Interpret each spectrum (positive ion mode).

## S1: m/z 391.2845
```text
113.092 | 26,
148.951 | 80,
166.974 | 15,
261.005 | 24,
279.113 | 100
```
Best ion formula, uncertain: C24H39O4+. Much of the strong signal is not assigned to this ion. Elutes at 2.2 min.

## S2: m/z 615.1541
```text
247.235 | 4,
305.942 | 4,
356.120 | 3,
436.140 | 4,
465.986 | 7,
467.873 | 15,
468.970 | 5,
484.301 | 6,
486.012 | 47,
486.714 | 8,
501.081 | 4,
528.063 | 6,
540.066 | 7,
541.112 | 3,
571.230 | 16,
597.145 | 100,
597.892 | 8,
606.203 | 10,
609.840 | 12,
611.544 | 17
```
Tentative formulas, best first: C28H25F2N4O10+ 0.49; C37H22F3N2O4+ 0.49. Neutral losses: H2O to 597.145. Elutes at 2.6 min.

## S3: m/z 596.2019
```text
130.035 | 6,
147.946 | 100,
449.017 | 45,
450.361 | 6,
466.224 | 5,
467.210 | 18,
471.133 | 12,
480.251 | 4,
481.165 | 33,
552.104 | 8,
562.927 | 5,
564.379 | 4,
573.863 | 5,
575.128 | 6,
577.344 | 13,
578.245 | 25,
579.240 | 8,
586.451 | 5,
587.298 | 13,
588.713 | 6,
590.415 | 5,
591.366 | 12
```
Tentative formulas, best first: C28H33F3N3O6S+ 0.16. Elutes at 2.7 min.

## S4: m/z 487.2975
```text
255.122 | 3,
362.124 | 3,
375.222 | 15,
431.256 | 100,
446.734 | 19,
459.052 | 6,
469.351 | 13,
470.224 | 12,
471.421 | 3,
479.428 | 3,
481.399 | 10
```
Composition C29H44O4P+; not identified further. This scan alone may not settle the call. Much of the strong signal is not assigned to this ion. Elutes at 2.9 min.

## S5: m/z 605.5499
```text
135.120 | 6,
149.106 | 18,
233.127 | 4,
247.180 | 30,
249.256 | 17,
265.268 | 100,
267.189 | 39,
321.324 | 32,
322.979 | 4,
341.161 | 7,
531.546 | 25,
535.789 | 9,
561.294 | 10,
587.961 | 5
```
Composition C39H73O4+; not identified further. This scan alone may not settle the call. Elutes at 3.0 min.

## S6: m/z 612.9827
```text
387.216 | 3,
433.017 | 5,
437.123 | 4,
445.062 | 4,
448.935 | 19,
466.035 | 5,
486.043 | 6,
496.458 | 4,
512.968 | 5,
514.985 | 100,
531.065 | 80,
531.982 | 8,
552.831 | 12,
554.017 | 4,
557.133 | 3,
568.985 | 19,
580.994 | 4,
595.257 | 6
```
Likely inorganic or metal-containing ion. This scan alone may not settle the call. (p = 0.78). Elutes at 3.3 min.

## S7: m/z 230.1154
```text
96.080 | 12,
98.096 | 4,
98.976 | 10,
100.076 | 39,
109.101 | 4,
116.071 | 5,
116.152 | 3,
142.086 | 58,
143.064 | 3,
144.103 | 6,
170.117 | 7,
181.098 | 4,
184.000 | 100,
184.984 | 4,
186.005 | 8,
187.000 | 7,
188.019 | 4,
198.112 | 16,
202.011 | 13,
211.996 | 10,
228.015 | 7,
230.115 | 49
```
Fragments with one fitting formula: 142.086 C7H12NO2+, 116.071 C5H10NO2+, 100.076 C5H10NO+, 96.080 C6H10N+. Elutes at 3.8 min.

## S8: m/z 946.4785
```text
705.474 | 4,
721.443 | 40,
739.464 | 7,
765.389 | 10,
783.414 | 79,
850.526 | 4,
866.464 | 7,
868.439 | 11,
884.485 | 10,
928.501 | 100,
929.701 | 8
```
Best ion formula, uncertain: C47H73NNaO17+. (p = 0.57). Elutes at 4.3 min.
Peak formulas, by exact mass: 866.464 C46H69NNaO13+; 868.439 C42H69NaO17+•

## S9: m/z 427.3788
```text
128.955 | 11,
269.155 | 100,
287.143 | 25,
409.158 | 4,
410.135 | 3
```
Composition C26H51O4+; not identified further. This scan alone may not settle the call. Much of the strong signal is not assigned to this ion. Elutes at 5.0 min.

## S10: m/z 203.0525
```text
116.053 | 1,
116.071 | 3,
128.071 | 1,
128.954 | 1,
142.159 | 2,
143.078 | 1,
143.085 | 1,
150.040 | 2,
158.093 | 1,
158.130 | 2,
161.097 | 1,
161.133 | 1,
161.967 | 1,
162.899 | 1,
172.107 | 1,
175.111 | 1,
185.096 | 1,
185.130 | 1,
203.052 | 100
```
Fragments with one fitting formula: 143.085 C11H11+. Elutes at 5.3 min.

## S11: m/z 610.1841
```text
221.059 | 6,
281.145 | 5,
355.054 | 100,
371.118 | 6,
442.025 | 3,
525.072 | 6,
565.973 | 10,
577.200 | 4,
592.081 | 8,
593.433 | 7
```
Likely siloxane background ion. This scan alone may not settle the call. (p = 0.93). Elutes at 5.3 min.

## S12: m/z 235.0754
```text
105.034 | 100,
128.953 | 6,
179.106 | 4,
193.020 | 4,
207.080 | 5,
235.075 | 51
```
Best ion formula, uncertain: C16H11O2+. (p = 0.80). Elutes at 6.1 min.
Peak formulas, by exact mass: 105.034 C7H5O+; 207.080 C15H11O+; 235.075 C16H11O2+ (precursor)

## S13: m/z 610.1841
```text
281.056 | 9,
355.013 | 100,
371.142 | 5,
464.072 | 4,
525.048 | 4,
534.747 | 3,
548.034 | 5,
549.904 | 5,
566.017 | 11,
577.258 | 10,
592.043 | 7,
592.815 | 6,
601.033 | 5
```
Likely siloxane background ion. This scan alone may not settle the call. (p = 0.93). Elutes at 6.3 min.

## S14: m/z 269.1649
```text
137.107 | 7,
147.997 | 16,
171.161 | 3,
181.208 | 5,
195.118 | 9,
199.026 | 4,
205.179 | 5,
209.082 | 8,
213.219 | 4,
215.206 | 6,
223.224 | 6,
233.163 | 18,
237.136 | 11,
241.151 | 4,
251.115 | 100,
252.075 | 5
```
Best ion formula, uncertain: C17H21N2O+. Elutes at 7.9 min.

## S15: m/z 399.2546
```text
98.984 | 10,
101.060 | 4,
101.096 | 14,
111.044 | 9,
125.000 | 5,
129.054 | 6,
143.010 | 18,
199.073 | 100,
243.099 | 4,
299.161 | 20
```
Fragments with one fitting formula: 111.044 C6H7O2+, 101.096 C6H13O+. Elutes at 8.7 min.

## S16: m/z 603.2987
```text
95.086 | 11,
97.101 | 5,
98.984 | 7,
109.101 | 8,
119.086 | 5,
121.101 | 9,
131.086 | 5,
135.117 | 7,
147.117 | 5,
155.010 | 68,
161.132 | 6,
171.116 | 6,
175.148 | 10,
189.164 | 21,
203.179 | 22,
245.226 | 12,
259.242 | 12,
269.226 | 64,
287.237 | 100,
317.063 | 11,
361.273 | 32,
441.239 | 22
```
Tentative formulas, best first: C27H48NaO13+ 0.19. Fragments with one fitting formula: 171.116 C13H15+, 161.132 C12H17+, 135.117 C10H15+, 121.101 C9H13+, 109.101 C8H13+, 95.086 C7H11+. Elutes at 8.7 min.

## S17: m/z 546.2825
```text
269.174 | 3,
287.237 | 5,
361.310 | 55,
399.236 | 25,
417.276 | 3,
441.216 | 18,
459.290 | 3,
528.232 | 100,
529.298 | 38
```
Composition C26H45NO9P+; not identified further. This scan alone may not settle the call. Much of the strong signal is not assigned to this ion. Elutes at 10.0 min.

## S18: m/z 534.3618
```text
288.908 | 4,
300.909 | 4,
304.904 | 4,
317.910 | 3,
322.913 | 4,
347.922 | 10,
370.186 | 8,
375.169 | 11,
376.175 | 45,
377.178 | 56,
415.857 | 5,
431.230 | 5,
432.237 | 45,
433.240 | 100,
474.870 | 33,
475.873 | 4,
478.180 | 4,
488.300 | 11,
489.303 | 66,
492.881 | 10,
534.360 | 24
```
Tentative formulas, best first: C31H52NO4S+ 0.17. Neutral losses: C2H7N to 489.303. Elutes at 11.8 min.

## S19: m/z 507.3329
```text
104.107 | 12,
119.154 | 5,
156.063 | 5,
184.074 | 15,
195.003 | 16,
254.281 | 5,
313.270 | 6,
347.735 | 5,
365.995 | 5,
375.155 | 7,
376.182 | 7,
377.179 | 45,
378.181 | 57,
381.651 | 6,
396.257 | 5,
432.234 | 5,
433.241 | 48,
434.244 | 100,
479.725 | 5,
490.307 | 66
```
Tentative formulas, best first: C30H43N4O3+ 0.59. Under C30H43N4O3+: fragments: 490.307 C30H40N3O3+, 434.244 C26H32N3O3+, 378.181 C22H24N3O3+, 104.107 C5H14NO+. Neutral losses: NH3 to 490.307. Elutes at 12.0 min.

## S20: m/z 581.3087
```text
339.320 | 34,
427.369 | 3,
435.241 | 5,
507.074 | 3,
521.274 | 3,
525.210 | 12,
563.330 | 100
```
Composition C27H50O11P+; not identified further. This scan alone may not settle the call. Elutes at 12.3 min.

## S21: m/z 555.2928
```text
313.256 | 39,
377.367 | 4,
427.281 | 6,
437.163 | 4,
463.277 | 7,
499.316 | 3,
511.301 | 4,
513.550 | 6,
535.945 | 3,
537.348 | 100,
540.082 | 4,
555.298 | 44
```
Best ion formula, uncertain: C30H44NaO8+. Elutes at 13.0 min.

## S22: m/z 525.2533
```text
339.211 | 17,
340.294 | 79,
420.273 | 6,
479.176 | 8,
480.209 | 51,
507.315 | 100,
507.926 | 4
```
Best ion formula, uncertain: C29H43KO4P+. Another ion of the same compound would help confirm this. Much of the strong signal is not assigned to this ion. Elutes at 13.7 min.

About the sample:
Source: Homo sapiens
MS platform: LTQ Orbitrap Velos
Preparation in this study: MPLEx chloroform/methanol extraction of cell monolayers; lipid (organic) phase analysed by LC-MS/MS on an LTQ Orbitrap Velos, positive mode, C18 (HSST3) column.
Time: 36 h
Strain: Calu-3
Method: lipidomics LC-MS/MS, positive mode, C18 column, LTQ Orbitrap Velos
Material: cultured lung cells, lipid extract
Treatment: mock infection
Extract: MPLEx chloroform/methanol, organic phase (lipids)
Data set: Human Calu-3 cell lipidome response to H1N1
Tags: omics, lipidomics, H7N9
